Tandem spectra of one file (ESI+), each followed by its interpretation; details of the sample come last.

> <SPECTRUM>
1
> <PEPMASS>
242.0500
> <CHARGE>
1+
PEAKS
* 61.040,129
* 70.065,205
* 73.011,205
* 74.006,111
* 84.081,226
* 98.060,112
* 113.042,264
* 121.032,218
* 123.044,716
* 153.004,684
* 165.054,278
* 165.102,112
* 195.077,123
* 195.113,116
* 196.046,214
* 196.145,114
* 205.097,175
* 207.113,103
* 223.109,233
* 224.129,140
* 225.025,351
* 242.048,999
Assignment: Losses from the precursor: NH3 to 225.025, CH2O2 to 196.046. Fragments with one fitting formula: 123.044 C7H7O2+, 98.060 C5H8NO+, 84.081 C5H10N+, 70.065 C4H8N+. Possible markers: 84.081 (lysine or pipecolate immonium), 70.065 (proline immonium). Retention 0.8 min.

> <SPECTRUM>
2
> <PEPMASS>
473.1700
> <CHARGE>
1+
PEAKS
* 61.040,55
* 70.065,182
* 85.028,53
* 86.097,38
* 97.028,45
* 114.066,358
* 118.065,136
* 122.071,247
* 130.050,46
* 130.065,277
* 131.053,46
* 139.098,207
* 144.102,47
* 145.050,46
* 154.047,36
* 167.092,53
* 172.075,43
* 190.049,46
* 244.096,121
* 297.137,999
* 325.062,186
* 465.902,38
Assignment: Formula candidates: C19H29N4O8S+ (score 0.10, explains 100%). Losses from the precursor: C6H8O6 to 297.137. Fragments with one fitting formula: 139.098 C6H11N4+, 130.065 C9H8N+, 122.071 C6H8N3+, 118.065 C8H8N+, 114.066 C4H8N3O+, 85.028 C4H5O2+, 70.065 C4H8N+. Possible markers: 130.065 (indole methylene), 70.065 (proline immonium). Retention 1.1 min.

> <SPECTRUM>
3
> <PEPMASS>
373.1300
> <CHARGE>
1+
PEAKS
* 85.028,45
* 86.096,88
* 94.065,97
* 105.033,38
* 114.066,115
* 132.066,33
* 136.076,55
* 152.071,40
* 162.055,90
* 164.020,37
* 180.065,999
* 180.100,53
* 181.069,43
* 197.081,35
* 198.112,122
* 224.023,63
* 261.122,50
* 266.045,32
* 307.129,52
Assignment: Fragments with one fitting formula: 136.076 C8H10NO+, 114.066 C4H8N3O+, 94.065 C6H8N+, 86.096 C5H12N+. Retention 1.0 min.

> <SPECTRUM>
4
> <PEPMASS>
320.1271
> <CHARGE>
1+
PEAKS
* 72.081,241 = C4H10N+
* 84.045,123 = C4H6NO+
* 85.028,237 = C4H5O2+
* 85.065,103 = C5H9O+
* 86.097,110 = C5H12N+
* 97.065,350 = C6H9O+
* 100.076,365 = C5H10NO+
* 109.065,130 = C7H9O+
* 114.066,159 = C4H8N3O+
* 118.032,117 = C4H8NOS+
* 120.081,107 = C8H10N+
* 122.027,999 = C3H8NO2S+
* 125.096,181 = C8H13O+
* 126.055,188 = C6H8NO2+
* 127.075,283 = C7H11O2+
* 130.050,183 = C5H8NO3+
* 143.070,150 = C7H11O3+
* 146.027,109 = C5H8NO2S+
* 162.022,243 = C5H8NO3S+
* 164.038,677 = C5H10NO3S+
* 169.133,414 = C9H17N2O+
* 186.020,184
Assignment: Best ion formula, uncertain: C12H22N3O5S+. Confidence 0.63. Retention 1.1 min.

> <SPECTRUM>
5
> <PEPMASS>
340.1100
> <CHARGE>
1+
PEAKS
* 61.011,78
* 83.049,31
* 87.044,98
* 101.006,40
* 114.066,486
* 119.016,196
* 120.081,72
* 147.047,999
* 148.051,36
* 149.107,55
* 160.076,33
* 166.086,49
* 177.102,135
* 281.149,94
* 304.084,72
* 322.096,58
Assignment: Fragments with one fitting formula: 149.107 C9H13N2+, 120.081 C8H10N+, 114.066 C4H8N3O+, 87.044 C4H7O2+. Retention 0.5 min.

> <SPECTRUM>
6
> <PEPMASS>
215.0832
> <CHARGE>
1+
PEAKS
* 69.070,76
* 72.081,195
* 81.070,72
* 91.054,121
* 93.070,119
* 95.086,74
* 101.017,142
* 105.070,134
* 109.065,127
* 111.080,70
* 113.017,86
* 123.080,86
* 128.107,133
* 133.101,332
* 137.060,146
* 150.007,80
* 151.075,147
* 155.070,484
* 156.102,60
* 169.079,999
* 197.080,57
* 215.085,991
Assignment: Fragments with one fitting formula: 156.102 C8H14NO2+, 133.101 C10H13+, 128.107 C7H14NO+, 123.080 C8H11O+, 111.080 C7H11O+, 109.065 C7H9O+, 105.070 C8H9+, 95.086 C7H11+, 93.070 C7H9+, 91.054 C7H7+, 81.070 C6H9+, 72.081 C4H10N+, 69.070 C5H9+. Retention 1.2 min.

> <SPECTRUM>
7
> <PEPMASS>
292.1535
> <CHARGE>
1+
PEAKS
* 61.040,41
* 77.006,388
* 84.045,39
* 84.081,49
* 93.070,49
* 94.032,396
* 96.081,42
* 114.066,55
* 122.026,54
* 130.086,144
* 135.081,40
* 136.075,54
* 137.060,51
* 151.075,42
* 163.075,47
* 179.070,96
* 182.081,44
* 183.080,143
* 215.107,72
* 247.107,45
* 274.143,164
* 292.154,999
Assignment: Losses from the precursor: H2O to 274.143. Fragments with one fitting formula: 135.081 C9H11O+, 130.086 C6H12NO2+, 96.081 C6H10N+, 93.070 C7H9+, 84.081 C5H10N+, 84.045 C4H6NO+. Retention 1.1 min.

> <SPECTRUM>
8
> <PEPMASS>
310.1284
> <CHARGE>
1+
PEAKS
* 61.011,74
* 70.065,205 = C4H8N+
* 86.060,212 = C4H8NO+
* 87.044,86 = C4H7O2+
* 97.028,84 = C5H5O2+
* 98.060,90 = C5H8NO+
* 108.048,147
* 114.066,260
* 115.087,300
* 119.016,182
* 120.081,324 = C8H10N+
* 132.081,174 = C9H10N+
* 136.076,87 = C8H10NO+
* 147.047,999
* 165.055,86 = C9H9O3+
* 166.086,180 = C9H12NO2+
* 179.085,489 = C14H11+
* 213.123,199
* 256.100,85
* 264.122,184 = C14H18NO4+ (loss of CH2O2)
* 292.119,479 = C15H18NO5+ (loss of H2O)
* 310.129,189 = precursor
Assignment: Best ion formula, uncertain: C15H20NO6+. Confidence 0.61. Retention 0.5 min.

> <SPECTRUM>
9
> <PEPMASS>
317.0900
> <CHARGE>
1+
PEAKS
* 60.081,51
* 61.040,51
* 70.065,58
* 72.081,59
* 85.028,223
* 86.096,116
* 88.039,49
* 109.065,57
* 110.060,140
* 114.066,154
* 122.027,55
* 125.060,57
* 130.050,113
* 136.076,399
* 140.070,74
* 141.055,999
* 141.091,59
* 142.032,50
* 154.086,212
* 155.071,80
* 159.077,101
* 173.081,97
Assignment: Fragments with one fitting formula: 159.077 C6H11N2O3+, 155.071 C8H11O3+, 154.086 C8H12NO2+, 141.091 C8H13O2+, 141.055 C7H9O3+, 140.070 C7H10NO2+, 136.076 C8H10NO+, 130.050 C5H8NO3+, 125.060 C7H9O2+, 114.066 C4H8N3O+, 110.060 C6H8NO+, 109.065 C7H9O+, 86.096 C5H12N+, 85.028 C4H5O2+, 72.081 C4H10N+, 70.065 C4H8N+, 60.081 C3H10N+. Possible markers: 136.076 (tyrosine immonium), 85.028 (the acylcarnitine marker). Retention 1.0 min.

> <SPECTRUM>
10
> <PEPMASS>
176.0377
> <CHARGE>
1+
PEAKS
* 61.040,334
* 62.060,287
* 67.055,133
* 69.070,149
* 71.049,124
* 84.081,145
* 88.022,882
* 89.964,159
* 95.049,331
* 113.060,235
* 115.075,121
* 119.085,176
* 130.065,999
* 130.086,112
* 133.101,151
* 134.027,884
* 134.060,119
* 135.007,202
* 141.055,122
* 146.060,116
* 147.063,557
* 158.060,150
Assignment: Best ion formula, uncertain: C6H10NO3S+. This spectrum alone may not be enough to confirm it. Retention 1.1 min.

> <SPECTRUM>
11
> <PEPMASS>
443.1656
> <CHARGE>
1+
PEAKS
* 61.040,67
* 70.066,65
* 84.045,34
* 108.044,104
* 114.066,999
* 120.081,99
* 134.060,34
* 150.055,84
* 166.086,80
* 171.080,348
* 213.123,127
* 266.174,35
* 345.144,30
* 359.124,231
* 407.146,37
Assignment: Fragments with one fitting formula: 120.081 C8H10N+, 114.066 C4H8N3O+, 108.044 C6H6NO+, 70.066 C4H8N+. Retention 1.1 min.

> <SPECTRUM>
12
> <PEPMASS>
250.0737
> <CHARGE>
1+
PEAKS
* 61.040,244
* 76.022,999 = C2H6NS+
* 97.065,226 = C6H9O+
* 107.049,247 = C7H7O+
* 118.032,379 = C4H8NOS+
* 119.016,316 = C4H7O2S+
* 129.055,194 = C6H9O3+
* 137.046,438
* 144.048,653 = C6H10NOS+
* 146.027,215 = C5H8NO2S+
* 155.070,373 = C8H11O3+ (loss of CH5NO2S)
* 162.058,246 = C6H12NO2S+ (loss of C3H4O3)
* 162.095,190 = C7H16NOS+ (loss of C2O4)
* 168.048,219 = C8H10NOS+ (loss of CH6O4)
* 179.070,226
* 186.058,232 = C8H12NO2S+ (loss of CH2O2 + H2O)
* 190.089,316
* 191.037,256 = C7H11O4S+ (loss of C2H5NO)
* 197.081,284
* 204.069,438 = C8H14NO3S+ (loss of CH2O2)
* 215.092,288
* 232.071,177
Assignment: Ion C9H16NO5S+, likely [M+H]+ of C9H15NO5S; structure open. Class: Carboxylic acids and derivatives. Confidence 0.76. Retention 0.7 min.

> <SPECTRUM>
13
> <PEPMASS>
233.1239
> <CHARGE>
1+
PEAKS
* 70.065,108 = C4H8N+
* 84.081,112 = C5H10N+
* 86.096,34
* 114.066,999 = C4H8N3O+
* 116.107,36
* 118.086,93 = C5H12NO2+
* 119.090,32
* 120.065,494 = C4H10NO3+
* 130.050,62 = C5H8NO3+
* 130.086,32
* 144.102,39
* 158.118,164
* 202.118,37
* 216.123,57
Assignment: Tentatively CC(O)C(NC(=O)CN(C)C(=N)N)C(=O)O or a related isomer (C8H16N4O4, [M+H]+). Confidence 0.50. Retention 0.3 min.
Possible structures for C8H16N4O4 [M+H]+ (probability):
- CC(O)C(NC(=O)CN(C)C(=N)N)C(=O)O: 0.41
- none of these: 0.59

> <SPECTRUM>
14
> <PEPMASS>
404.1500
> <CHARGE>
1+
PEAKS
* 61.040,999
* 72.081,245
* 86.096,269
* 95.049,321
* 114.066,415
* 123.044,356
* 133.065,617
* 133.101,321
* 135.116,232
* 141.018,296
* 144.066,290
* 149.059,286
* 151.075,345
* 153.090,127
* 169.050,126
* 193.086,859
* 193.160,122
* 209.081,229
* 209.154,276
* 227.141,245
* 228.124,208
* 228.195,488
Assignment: Fragments with one fitting formula: 144.066 C6H10NO3+, 135.116 C10H15+, 133.101 C10H13+, 123.044 C7H7O2+, 114.066 C4H8N3O+, 95.049 C6H7O+, 86.096 C5H12N+, 72.081 C4H10N+. Possible markers: 86.096 (leucine or isoleucine immonium). Retention 1.1 min.

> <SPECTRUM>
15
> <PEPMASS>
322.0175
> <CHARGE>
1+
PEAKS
* 61.040,797
* 70.065,324 = C4H8N+
* 83.049,412 = C5H7O+
* 84.044,416 = C4H6NO+
* 85.028,617 = C4H5O2+
* 86.097,213 = C5H12N+
* 104.053,369 = C4H10NS+
* 114.066,999
* 122.027,232 = C3H8NO2S+
* 127.112,251 = C8H15O+
* 128.107,205 = C7H14NO+
* 129.054,392 = C6H9O3+
* 130.050,725 = C5H8NO3+
* 138.092,351 = C8H12NO+
* 146.062,452
* 146.117,269 = C7H16NO2+
* 148.060,620 = C5H10NO4+
* 161.063,310 = C7H13O2S+
* 162.022,938 = C5H8NO3S+
* 175.119,240
* 306.095,227
* 322.017,532 = precursor
Assignment: Best ion formula, uncertain: C9H17KNO5S2+. Another ion of the same compound would help confirm this. Confidence 0.63. Retention 0.7 min.

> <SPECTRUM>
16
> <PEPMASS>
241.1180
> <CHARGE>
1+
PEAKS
* 61.040,124
* 70.065,300 = C4H8N+
* 84.081,107 = C5H10N+
* 89.060,81 = C4H9O2+
* 98.060,133 = C5H8NO+
* 99.044,999 = C5H7O2+
* 100.047,112
* 113.042,327
* 121.032,80
* 123.044,344 = C7H7O2+
* 153.004,269
* 165.055,202 = C9H9O3+ (loss of C2H8N2O)
* 178.086,83 = C10H12NO2+ (loss of CH5NO2)
* 194.118,98
* 195.076,185 = C9H11N2O3+ (loss of C2H6O)
* 195.112,167 = C10H15N2O2+ (loss of CH2O2)
* 196.045,91
* 205.094,81
* 223.110,321
* 224.091,188 = C11H14NO4+ (loss of NH3)
* 225.025,134
* 241.118,278 = precursor
Assignment: Ion C11H17N2O4+, likely [M+H]+ of C11H16N2O4; structure open. Confidence 0.82. Retention 0.7 min.

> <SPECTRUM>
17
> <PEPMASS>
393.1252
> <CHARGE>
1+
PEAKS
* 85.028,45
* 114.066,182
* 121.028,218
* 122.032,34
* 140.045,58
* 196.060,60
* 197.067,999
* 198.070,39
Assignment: The ion at 197.067 would be the monomer if this is a proton-bound dimer. Formula candidates: C13H21N4O10+ (score 0.17, explains 87%). Fragments with one fitting formula: 140.045 C5H6N3O2+, 114.066 C4H8N3O+. Retention 0.7 min.

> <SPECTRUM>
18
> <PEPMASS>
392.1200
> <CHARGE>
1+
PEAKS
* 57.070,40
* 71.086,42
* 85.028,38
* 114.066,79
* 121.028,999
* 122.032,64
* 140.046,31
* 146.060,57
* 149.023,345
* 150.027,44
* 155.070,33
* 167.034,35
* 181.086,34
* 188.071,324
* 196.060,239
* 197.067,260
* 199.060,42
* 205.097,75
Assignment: Formula candidates: C16H18N5O7+ (score 0.33, explains 95%). Fragments with one fitting formula: 114.066 C4H8N3O+. Retention 0.8 min.

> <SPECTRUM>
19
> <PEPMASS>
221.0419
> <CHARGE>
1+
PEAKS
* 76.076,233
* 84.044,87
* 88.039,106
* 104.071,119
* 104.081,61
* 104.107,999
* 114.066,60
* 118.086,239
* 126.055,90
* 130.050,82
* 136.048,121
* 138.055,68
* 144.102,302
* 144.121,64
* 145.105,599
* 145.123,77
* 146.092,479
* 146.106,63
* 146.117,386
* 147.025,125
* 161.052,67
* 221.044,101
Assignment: Fragments with one fitting formula: 130.050 C5H8NO3+, 114.066 C4H8N3O+, 104.081 C3H10N3O+, 104.071 C4H10NO2+, 88.039 C3H6NO2+, 84.044 C4H6NO+, 76.076 C3H10NO+. Retention 0.3 min.

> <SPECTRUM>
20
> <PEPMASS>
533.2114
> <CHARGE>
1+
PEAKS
* 114.066,31
* 146.060,176 = C9H8NO+
* 159.091,32
* 188.070,999 = C11H10NO2+
* 189.074,77
* 205.097,268 = C11H13N2O2+
Assignment: Best ion formula, uncertain: C26H33N2O10+. Confidence 0.78. Retention 0.9 min.

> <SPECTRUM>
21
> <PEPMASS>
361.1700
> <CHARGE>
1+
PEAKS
* 70.029,356 = C3H4NO+
* 81.034,339 = C5H5O+
* 86.096,935 = C5H12N+
* 88.039,287 = C3H6NO2+
* 114.066,538 = C4H8N3O+
* 115.050,256 = C4H7N2O2+
* 126.091,227 = C7H12NO+
* 130.050,210 = C5H8NO3+
* 132.102,349 = C6H14NO2+
* 151.076,210 = C9H11O2+
* 157.061,237 = C6H9N2O3+
* 158.045,287 = C6H8NO4+
* 161.063,999
* 169.050,567 = C8H9O4+
* 178.090,341
* 185.056,605 = C7H9N2O4+
* 185.129,409 = C9H17N2O2+
* 212.067,172 = C8H10N3O4+
* 230.077,318 = C8H12N3O5+
* 231.061,289 = C8H11N2O6+
* 280.129,173 = C13H18N3O4+ (loss of CH7NO3)
* 298.139,208 = C13H20N3O5+ (loss of CH5NO2)
Assignment: Ion C14H25N4O7+, likely [M+H]+ of C14H24N4O7; structure open. Confidence 0.96. Retention 0.6 min.

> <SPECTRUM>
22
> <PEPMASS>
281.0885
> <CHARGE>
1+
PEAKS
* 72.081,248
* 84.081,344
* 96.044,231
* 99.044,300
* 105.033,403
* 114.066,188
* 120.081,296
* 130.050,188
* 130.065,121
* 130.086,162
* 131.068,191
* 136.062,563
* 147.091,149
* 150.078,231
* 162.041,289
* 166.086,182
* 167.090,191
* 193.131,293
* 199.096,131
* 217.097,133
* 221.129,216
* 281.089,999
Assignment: Fragments with one fitting formula: 150.078 C6H8N5+, 147.091 C9H11N2+, 136.062 C5H6N5+, 130.086 C6H12NO2+, 130.065 C9H8N+, 130.050 C5H8NO3+, 120.081 C8H10N+, 99.044 C5H7O2+, 96.044 C5H6NO+, 84.081 C5H10N+, 72.081 C4H10N+. Possible markers: 136.062 (protonated adenine), 130.065 (indole methylene), 120.081 (phenylalanine immonium). Retention 1.4 min.

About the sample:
Sample origin: Homo sapiens
MS platform: Q Exactive
Preparation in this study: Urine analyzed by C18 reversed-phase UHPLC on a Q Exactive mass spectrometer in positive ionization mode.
Sample: material: urine; clinical group: type 1 diabetes; method: C18 RP-UHPLC positive mode, Q Exactive
Title: SEED Grants - - Urine
